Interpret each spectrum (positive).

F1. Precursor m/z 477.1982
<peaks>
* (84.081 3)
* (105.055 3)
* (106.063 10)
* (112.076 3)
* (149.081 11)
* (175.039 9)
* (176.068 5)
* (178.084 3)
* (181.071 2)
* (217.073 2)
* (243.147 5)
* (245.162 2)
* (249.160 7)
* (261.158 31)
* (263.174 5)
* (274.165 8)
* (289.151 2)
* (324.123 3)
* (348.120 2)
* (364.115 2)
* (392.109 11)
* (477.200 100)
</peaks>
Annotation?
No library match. Candidate ion formulas, none certain: C22H29N4O8+ (score 0.41, explains 95%). Small ions: 149.081 C6H13O4+, 112.076 C6H10NO+, 105.055 C4H9O3+, 84.081 C5H10N+. Retention time: 4.5 min.

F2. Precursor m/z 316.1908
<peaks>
* (69.071 7) "C5H9+"
* (84.081 9) "C5H10N+"
* (86.097 32) "C5H12N+"
* (112.076 42) "C6H10NO+"
* (131.049 6) "C9H7O+"
* (135.044 3) "C8H7O2+"
* (137.060 41) "C8H9O2+"
* (157.065 4) "C11H9O+"
* (163.076 4) "C10H11O2+"
* (171.081 7) "C12H11O+"
* (175.039 10) "C10H7O3+"
* (175.076 4) "C11H11O2+"
* (179.131 5) "C11H17NO+•"
* (180.139 5) "C11H18NO+"
* (189.091 17) "C12H13O2+"
* (201.054 4) "C12H9O3+"
* (202.058 4)
* (203.107 7) "C13H15O2+"
* (213.092 2) "C14H13O2+"
* (231.102 16) "C14H15O3+ loss of C5H11N"
* (275.145 5)
* (316.191 100) "C19H26NO3+ precursor"
</peaks>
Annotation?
C19H26NO3+; most likely C19H25NO3 as [M+H]+. No structure assigned. Retention time: 4.4 min.
Chance of each structure for C19H25NO3 [M+H]+: COc1cc(CCC=CC=CC(=O)N2CCCCC2)ccc1O (in silico) 18%; something else 82%

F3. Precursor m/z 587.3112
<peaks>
* (72.082 3)
* (84.081 3)
* (86.097 2)
* (112.076 6) "C6H10NO+"
* (135.044 11) "C8H7O2+"
* (173.059 2)
* (201.055 52) "C12H9O3+"
* (286.144 100) "C17H20NO3+"
* (302.175 8)
* (321.259 2)
* (381.706 2)
* (479.037 3)
* (577.737 2)
</peaks>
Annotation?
Tentative composition C35H43N2O6+. Retention time: 4.7 min.

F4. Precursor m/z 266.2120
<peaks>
* (57.071 5) "C4H9+"
* (67.055 7) "C5H7+"
* (69.071 3) "C5H9+"
* (74.097 4) "C4H12N+"
* (79.055 5) "C6H7+"
* (81.034 5) "C5H5O+"
* (81.071 11) "C6H9+"
* (83.050 3) "C5H7O+"
* (91.055 8) "C7H7+"
* (93.070 17) "C7H9+"
* (95.050 5) "C6H7O+"
* (105.070 4) "C8H9+"
* (107.049 4) "C7H7O+"
* (107.086 4) "C8H11+"
* (111.081 3) "C7H11O+"
* (119.086 4) "C9H11+"
* (133.065 2) "C9H9O+"
* (133.102 3) "C10H13+"
* (147.117 5) "C11H15+"
* (157.102 4)
* (193.122 18) "C12H17O2+ loss of C4H11N"
* (266.212 100) "C16H28NO2+ precursor"
</peaks>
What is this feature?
C16H28NO2+; most likely C16H27NO2 as [M+H]+. No structure assigned. Retention time: 4.5 min.

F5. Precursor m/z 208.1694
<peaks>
* (55.019 1)
* (67.055 2) "C5H7+"
* (69.071 3) "C5H9+"
* (79.055 1)
* (81.034 6) "C5H5O+"
* (81.070 2) "C6H9+"
* (84.081 2) "C5H10N+"
* (86.097 11) "C5H12N+"
* (93.070 1)
* (95.050 1)
* (95.086 16) "C7H11+"
* (112.076 7) "C6H10NO+ loss of C7H12"
* (123.081 31) "C8H11O+ loss of C5H11N"
* (180.174 1)
* (208.170 100) "C13H22NO+ precursor"
</peaks>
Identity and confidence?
Tentatively the lipid FA 8:2 amide of piperidine (C13H21NO, [M+H]+). Retention time: 4.7 min.

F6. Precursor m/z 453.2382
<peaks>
* (69.071 10) "C5H9+"
* (81.034 11) "C5H5O+"
* (84.081 6) "C5H10N+"
* (86.097 21) "C5H12N+"
* (112.076 45) "C6H10NO+"
* (181.065 6) "C13H9O+"
* (192.102 6) "C11H14NO2+"
* (209.060 2)
* (211.076 4) "C14H11O2+"
* (218.118 5) "C13H16NO2+"
* (225.055 3)
* (227.070 8) "C14H11O3+"
* (237.054 4) "C15H9O3+"
* (253.049 5)
* (255.065 12) "C15H11O4+"
* (265.050 5) "C16H9O4+"
* (283.061 7) "C16H11O5+"
* (322.143 7)
* (340.155 2)
* (350.139 16) "C21H20NO4+"
* (368.149 100) "C21H22NO5+ loss of C5H11N"
* (453.238 6) "C26H33N2O5+ precursor"
</peaks>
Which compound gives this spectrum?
C26H33N2O5+; most likely C26H32N2O5 as [M+H]+. No structure assigned. Retention time: 4.5 min.

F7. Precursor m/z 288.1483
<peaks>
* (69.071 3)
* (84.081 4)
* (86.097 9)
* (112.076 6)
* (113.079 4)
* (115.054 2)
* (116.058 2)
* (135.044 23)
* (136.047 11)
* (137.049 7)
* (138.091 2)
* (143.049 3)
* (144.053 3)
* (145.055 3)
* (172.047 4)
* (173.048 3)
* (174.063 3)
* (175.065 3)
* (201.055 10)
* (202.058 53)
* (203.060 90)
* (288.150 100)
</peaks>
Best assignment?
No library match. No confident formula. Small ions: 112.076 C6H10NO+, 86.097 C5H12N+. Retention time: 4.6 min.

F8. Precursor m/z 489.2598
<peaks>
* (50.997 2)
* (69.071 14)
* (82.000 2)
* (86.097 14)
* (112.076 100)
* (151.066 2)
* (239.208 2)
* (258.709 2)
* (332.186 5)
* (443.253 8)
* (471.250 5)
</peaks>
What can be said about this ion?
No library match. Candidate ion formulas, none certain: C26H37N2O7+ (score 0.90, explains 57%). If right, neutral C26H36N2O7, [M+H]+. If C26H37N2O7+: peaks explained: 471.250 C26H35N2O6+, 332.186 C19H26NO4+, 112.076 C6H10NO+, 86.097 C5H12N+, 69.071 C5H9+. Retention time: 4.4 min.

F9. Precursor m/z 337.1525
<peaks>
* (53.902 4)
* (54.063 4)
* (86.097 4) "C5H12N+"
* (131.049 5) "C9H7O+"
* (135.044 6) "C8H7O2+"
* (136.117 4)
* (149.060 12) "C9H9O2+"
* (151.076 6) "C9H11O2+"
* (161.060 12) "C10H9O2+"
* (165.091 10) "C10H13O2+"
* (177.091 21) "C11H13O2+"
* (194.895 4)
* (262.768 4)
* (270.226 4)
* (296.126 100) "C16H19NNaO3+ loss of C2H3N"
* (314.137 5)
</peaks>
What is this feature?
Tentative composition C18H22N2NaO3+. Retention time: 4.5 min.

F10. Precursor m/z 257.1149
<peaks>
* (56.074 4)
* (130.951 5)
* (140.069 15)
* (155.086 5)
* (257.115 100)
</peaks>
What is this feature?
Composition C14H18NaO3+; not identified further. Another ion of the same compound would help confirm this. Retention time: 4.4 min.

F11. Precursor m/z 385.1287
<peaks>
* (103.055 3)
* (131.049 30) "C9H7O+"
* (133.065 2)
* (135.044 62) "C8H7O2+"
* (149.024 4) "C8H5O3+"
* (149.060 2)
* (161.060 33) "C10H9O2+"
* (165.055 100) "C9H9O3+"
* (173.060 5) "C11H9O2+"
* (187.075 2)
* (191.071 7) "C11H11O3+"
* (207.065 6) "C11H11O4+"
* (219.066 3)
* (245.081 3)
* (259.075 2)
* (261.091 2)
* (287.070 2)
* (291.101 3)
* (319.097 6) "C20H15O4+ loss of CH6O3"
* (349.107 9) "C21H17O5+ loss of 2 H2O"
* (367.118 24) "C21H19O6+ loss of H2O"
* (385.129 8) "C21H21O7+ precursor"
</peaks>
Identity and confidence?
[M+H]+ of C21H20O7; best candidate, uncertain: COc1cc(CC2C(=O)OCC2Cc2ccc3c(c2)OCO3)cc2c1OCO2. Class: Furanoid lignans. Retention time: 4.7 min.
Chance of each structure for C21H20O7 [M+H]+: COc1cc(CC2C(=O)OCC2Cc2ccc3c(c2)OCO3)cc2c1OCO2 63%; something else 37%

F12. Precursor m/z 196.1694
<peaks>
* (55.019 1)
* (55.055 5) "C4H7+"
* (57.071 12) "C4H9+"
* (67.055 2) "C5H7+"
* (69.071 1) "C5H9+"
* (72.081 2) "C4H10N+"
* (74.097 1) "C4H12N+"
* (81.034 6) "C5H5O+"
* (81.070 4) "C6H9+"
* (84.045 1) "C4H6NO+"
* (93.070 1) "C7H9+"
* (95.050 1)
* (95.086 24) "C7H11+"
* (97.102 6) "C7H13+ loss of C5H9NO"
* (98.060 1) "C5H8NO+ loss of C7H14"
* (98.097 1) "C6H12N+ loss of C6H10O"
* (105.070 1)
* (122.097 1)
* (123.081 28) "C8H11O+ loss of C4H11N"
* (140.107 16) "C8H14NO+ loss of C4H8"
* (154.123 1)
* (196.170 100) "C12H22NO+ precursor"
</peaks>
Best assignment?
Tentatively the lipid FA 8:2 amide of isobutylamine (C12H21NO, [M+H]+). Retention time: 4.5 min.

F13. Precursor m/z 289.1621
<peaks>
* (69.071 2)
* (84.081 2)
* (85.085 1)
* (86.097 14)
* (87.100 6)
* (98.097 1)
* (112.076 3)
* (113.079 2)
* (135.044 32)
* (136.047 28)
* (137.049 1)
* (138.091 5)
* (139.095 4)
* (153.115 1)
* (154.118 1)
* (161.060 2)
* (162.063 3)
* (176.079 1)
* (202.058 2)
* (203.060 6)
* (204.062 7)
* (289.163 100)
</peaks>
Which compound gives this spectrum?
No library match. No confident formula. Small ions: 138.091 C8H12NO+, 112.076 C6H10NO+, 86.097 C5H12N+, 84.081 C5H10N+. Commonly read as 86.097 (leucine or isoleucine immonium), though other structures fit. Retention time: 4.5 min.

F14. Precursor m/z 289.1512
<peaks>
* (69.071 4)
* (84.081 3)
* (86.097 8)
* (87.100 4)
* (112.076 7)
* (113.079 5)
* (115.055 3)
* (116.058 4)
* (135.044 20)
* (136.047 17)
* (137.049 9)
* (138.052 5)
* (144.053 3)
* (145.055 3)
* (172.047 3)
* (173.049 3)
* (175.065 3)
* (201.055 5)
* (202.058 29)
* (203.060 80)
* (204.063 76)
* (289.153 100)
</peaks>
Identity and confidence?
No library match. No confident formula. Small ions: 112.076 C6H10NO+, 86.097 C5H12N+, 69.071 C5H9+. Retention time: 4.7 min.

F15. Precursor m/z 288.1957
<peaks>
* (69.071 2) "C5H9+"
* (81.071 2) "C6H9+"
* (84.081 2) "C5H10N+"
* (86.097 21) "C5H12N+"
* (90.977 1)
* (98.060 2) "C5H8NO+"
* (106.920 1)
* (107.050 27) "C7H7O+"
* (112.076 4) "C6H10NO+"
* (124.076 1)
* (131.049 1) "C9H7O+"
* (133.065 1)
* (137.060 2) "C8H9O2+"
* (143.049 1)
* (159.081 1)
* (171.044 1)
* (175.039 2)
* (175.111 1)
* (182.154 2) "C11H20NO+"
* (203.070 11)
* (218.118 2) "C13H16NO2+ loss of C5H10"
* (288.196 100) "C18H26NO2+ precursor"
</peaks>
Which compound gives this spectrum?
Tentative composition C18H26NO2+. Retention time: 4.4 min.

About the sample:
Organism listed for the study: Homo sapiens
Mass spectrometer: Q Exactive
Sample: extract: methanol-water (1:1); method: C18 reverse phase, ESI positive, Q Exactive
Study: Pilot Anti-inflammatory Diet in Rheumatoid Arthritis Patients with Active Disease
Keywords: rheumatoid arthritis, diet
